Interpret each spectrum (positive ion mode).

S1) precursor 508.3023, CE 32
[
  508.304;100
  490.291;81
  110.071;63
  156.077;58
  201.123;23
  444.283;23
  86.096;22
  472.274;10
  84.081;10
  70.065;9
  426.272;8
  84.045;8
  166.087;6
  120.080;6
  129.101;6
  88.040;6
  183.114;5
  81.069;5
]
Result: Best ion formula, uncertain: C26H42N3O7+. Retention time: 479 s.
Annotated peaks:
  m/z 508.304 precursor
  m/z 490.291 C26H40N3O6+ (H2O lost)
  m/z 444.283 C22H40N2O7+•
  m/z 201.123 C9H17N2O3+
  m/z 166.087 C9H12NO2+
  m/z 156.077 C6H10N3O2+
  m/z 129.101 C6H13N2O+
  m/z 120.080 C8H10N+
  m/z 110.071 C5H8N3+
  m/z 88.040 C3H6NO2+
  m/z 86.096 C5H12N+
  m/z 84.081 C5H10N+
  m/z 84.045 C4H6NO+
  m/z 81.069 C6H9+
  m/z 70.065 C4H8N+

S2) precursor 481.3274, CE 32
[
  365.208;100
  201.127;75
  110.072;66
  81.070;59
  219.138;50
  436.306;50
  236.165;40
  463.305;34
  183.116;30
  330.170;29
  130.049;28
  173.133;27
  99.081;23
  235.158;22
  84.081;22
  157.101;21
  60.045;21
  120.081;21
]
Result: Best ion formula, uncertain: C26H45N2O6+. This scan alone may not settle the call. The spectrum may be mixed. Retention time: 479 s.
Annotated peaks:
  m/z 436.306 C25H42NO5+ (CH3NO lost)
  m/z 365.208 C19H29N2O5+ (C7H16O lost)
  m/z 236.165 C14H22NO2+
  m/z 235.158 C14H21NO2+•
  m/z 219.138 C14H19O2+
  m/z 201.127 C14H17O+
  m/z 173.133 C13H17+
  m/z 157.101 C12H13+
  m/z 130.049 C5H8NO3+
  m/z 120.081 C8H10N+
  m/z 99.081 C6H11O+
  m/z 84.081 C5H10N+
  m/z 81.070 C6H9+
  m/z 60.045 C2H6NO+

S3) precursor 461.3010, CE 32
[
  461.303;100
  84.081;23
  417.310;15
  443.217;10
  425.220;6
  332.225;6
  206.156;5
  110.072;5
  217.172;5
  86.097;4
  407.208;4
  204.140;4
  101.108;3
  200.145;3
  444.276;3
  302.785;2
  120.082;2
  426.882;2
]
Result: Best ion formula, uncertain: C26H41N2O5+. This scan alone may not settle the call. Retention time: 479 s.

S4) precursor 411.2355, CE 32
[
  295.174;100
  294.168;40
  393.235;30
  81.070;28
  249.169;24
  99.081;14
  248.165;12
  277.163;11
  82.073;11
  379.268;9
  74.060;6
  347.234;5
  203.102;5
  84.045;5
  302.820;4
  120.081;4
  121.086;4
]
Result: Best ion formula, uncertain: C20H36NaO7+. This scan alone may not settle the call. Retention time: 480 s.

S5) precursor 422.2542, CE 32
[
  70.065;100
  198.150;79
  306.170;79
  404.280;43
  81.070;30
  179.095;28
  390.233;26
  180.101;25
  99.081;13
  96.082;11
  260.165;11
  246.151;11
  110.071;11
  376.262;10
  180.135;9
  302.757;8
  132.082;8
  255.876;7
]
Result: Best ion formula, uncertain: C23H36NO6+. This scan alone may not settle the call. Retention time: 480 s.
Structure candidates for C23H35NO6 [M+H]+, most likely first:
  CCN1C2OC3CCC2(C)C2C(OC)C4(O)C1C32C1CC2C(OC)CC4(O)C1C2O: 0.10
  CCN1CC2(C)CCC(O)C34C5CC6C(OC)CC7(OCOC7(C(O)C23)C14)C5C6O: 0.03
  not listed: 0.87
Annotated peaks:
  m/z 306.170 C17H24NO4+ (C6H12O2 lost)
  m/z 260.165 C16H22NO2+ (C7H14O4 lost)
  m/z 180.101 C10H14NO2+
  m/z 99.081 C6H11O+
  m/z 96.082 C6H10N+
  m/z 81.070 C6H9+
  m/z 70.065 C4H8N+

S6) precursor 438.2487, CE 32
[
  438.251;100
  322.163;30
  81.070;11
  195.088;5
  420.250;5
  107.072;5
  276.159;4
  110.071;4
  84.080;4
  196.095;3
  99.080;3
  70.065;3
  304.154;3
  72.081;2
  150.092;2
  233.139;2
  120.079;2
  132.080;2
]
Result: Best ion formula, uncertain: C23H36NO7+. This scan alone may not settle the call. Retention time: 481 s.

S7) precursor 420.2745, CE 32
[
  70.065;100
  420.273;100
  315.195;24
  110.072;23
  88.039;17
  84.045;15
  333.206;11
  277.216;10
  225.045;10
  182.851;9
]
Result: Best ion formula, uncertain: C24H38NO5+. Retention time: 481 s.
Annotated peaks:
  m/z 420.273 precursor
  m/z 333.206 C20H29O4+ (C4H9NO lost)
  m/z 315.195 C20H27O3+ (C4H11NO2 lost)
  m/z 277.216 C18H29O2+ (C6H9NO3 lost)
  m/z 88.039 C3H6NO2+
  m/z 84.045 C4H6NO+
  m/z 70.065 C4H8N+

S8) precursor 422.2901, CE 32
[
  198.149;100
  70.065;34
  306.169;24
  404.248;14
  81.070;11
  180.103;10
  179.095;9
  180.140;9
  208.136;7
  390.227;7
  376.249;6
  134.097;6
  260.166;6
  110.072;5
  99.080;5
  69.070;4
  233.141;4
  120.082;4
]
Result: Best ion formula, uncertain: C24H40NO5+. Retention time: 481 s.
Annotated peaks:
  m/z 376.249 C22H34NO4+ (C2H6O lost)
  m/z 260.166 C16H22NO2+ (C8H18O3 lost)
  m/z 198.149 C11H20NO2+
  m/z 134.097 C9H12N+
  m/z 99.080 C6H11O+
  m/z 81.070 C6H9+
  m/z 70.065 C4H8N+
  m/z 69.070 C5H9+

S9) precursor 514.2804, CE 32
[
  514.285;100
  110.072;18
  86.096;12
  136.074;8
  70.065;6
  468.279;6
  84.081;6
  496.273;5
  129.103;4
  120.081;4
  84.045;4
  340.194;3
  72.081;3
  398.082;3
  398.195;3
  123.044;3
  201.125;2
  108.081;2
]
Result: By mass alone: 123.044 C7H7O2+, 120.081 C8H10N+, 110.072 C5H8N3+, 108.081 C7H10N+, 86.096 C5H12N+, 84.081 C5H10N+, 84.045 C4H6NO+, 72.081 C4H10N+, 70.065 C4H8N+. Ranked ion formulas (unconfirmed): C30H36N5O3+ 0.18. Retention time: 482 s.

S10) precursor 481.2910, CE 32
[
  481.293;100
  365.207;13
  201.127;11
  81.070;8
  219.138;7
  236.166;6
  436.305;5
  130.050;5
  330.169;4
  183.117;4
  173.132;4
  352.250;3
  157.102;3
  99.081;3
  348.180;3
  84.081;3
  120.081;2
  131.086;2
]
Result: Best ion formula, uncertain: C25H41N2O7+. This scan alone may not settle the call. Retention time: 483 s.
Annotated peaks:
  m/z 481.293 precursor
  m/z 365.207 C19H29N2O5+ (C6H12O2 lost)
  m/z 352.250 C23H32N2O+•
  m/z 348.180 C19H26NO5+ (C6H15NO2 lost)
  m/z 236.166 C14H22NO2+
  m/z 219.138 C14H19O2+
  m/z 201.127 C14H17O+
  m/z 183.117 C14H15+
  m/z 173.132 C13H17+
  m/z 157.102 C12H13+
  m/z 131.086 C10H11+
  m/z 130.050 C5H8NO3+
  m/z 120.081 C8H10N+
  m/z 99.081 C6H11O+
  m/z 84.081 C5H10N+
  m/z 81.070 C6H9+

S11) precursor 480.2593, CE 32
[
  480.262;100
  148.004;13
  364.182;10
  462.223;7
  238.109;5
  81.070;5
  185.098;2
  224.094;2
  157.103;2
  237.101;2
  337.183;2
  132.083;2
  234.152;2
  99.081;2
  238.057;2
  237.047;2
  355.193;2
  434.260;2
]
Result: By mass alone: 99.081 C6H11O+, 81.070 C6H9+. Retention time: 483 s.

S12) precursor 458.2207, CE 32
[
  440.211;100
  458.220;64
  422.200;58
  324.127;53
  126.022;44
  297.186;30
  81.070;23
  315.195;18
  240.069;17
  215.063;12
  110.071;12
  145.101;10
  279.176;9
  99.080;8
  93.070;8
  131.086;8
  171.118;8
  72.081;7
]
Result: Best ion formula, uncertain: C22H36NO7S+. Retention time: 483 s.
Annotated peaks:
  m/z 458.220 precursor
  m/z 440.211 C22H34NO6S+ (H2O lost)
  m/z 422.200 C22H32NO5S+ (2 H2O lost)
  m/z 324.127 C16H22NO4S+ (C6H14O3 lost)
  m/z 315.195 C20H27O3+ (C2H9NO4S lost)
  m/z 240.069 C11H14NO3S+
  m/z 171.118 C13H15+
  m/z 145.101 C11H13+
  m/z 131.086 C10H11+
  m/z 126.022 C2H8NO3S+
  m/z 99.080 C6H11O+
  m/z 93.070 C7H9+
  m/z 81.070 C6H9+
  m/z 72.081 C4H10N+

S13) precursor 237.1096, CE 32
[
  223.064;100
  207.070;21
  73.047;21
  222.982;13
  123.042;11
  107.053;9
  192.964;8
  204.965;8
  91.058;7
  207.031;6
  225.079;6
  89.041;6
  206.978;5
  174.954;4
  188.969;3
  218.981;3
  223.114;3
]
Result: Reads as siloxane background ion. The spectrum may be mixed. Retention time: 483 s.

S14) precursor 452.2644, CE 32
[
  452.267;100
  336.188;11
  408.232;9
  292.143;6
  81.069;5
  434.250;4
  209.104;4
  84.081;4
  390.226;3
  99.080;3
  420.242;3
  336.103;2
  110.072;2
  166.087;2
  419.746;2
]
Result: Best ion formula, uncertain: C24H38NO7+. This scan alone may not settle the call. Retention time: 483 s.

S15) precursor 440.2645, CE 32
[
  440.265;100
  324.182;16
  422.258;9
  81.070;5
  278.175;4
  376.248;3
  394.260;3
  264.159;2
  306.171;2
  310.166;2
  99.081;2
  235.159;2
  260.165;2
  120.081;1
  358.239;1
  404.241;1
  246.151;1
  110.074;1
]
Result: Best ion formula, uncertain: C23H38NO7+. Retention time: 484 s.
Annotated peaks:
  m/z 440.265 precursor
  m/z 394.260 C22H36NO5+ (CH2O2 lost)
  m/z 376.248 C22H34NO4+ (CH2O2 + H2O lost)
  m/z 358.239 C22H32NO3+ (CH6O4 lost)
  m/z 324.182 C17H26NO5+ (C6H12O2 lost)
  m/z 310.166 C16H24NO5+ (C7H14O2 lost)
  m/z 306.171 C17H24NO4+ (C6H14O3 lost)
  m/z 278.175 C16H24NO3+ (C7H14O4 lost)
  m/z 264.159 C15H22NO3+ (C8H16O4 lost)
  m/z 260.165 C16H22NO2+ (C7H16O5 lost)
  m/z 120.081 C8H10N+
  m/z 99.081 C6H11O+
  m/z 81.070 C6H9+

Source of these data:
Organism or sample type: Homo sapiens
Mass spectrometer: Thermo Q Exactive HF-X Orbitrap
Study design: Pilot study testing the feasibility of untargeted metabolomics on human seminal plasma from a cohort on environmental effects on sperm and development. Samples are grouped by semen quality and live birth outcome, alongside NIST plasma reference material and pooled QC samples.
Birth outcome: Not-live birth
Material: seminal plasma
Clinical group: normal semen quality
Run details: seminal quality: NSQ; chromatography: Reversed phase; Acquity UPLC HSS T3 C18 (100 x 2.1mm, 1.8um)
Dataset: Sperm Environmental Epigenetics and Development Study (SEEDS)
